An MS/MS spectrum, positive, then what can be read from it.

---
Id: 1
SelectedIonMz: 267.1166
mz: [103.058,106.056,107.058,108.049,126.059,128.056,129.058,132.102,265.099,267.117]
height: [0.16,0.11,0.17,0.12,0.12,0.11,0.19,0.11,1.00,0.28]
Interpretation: Ranked ion formulas (unconfirmed): C13H19N2O2S+ 0.16. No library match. RT 9.0 min.

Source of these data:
Species: Micromonospora craterilacus
Mass spectrometer: micrOTOF-Q II
Preparation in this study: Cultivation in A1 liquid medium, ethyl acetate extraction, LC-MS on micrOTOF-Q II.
Extract: ethyl acetate
Material: culture extract
Medium: A1 liquid medium
Data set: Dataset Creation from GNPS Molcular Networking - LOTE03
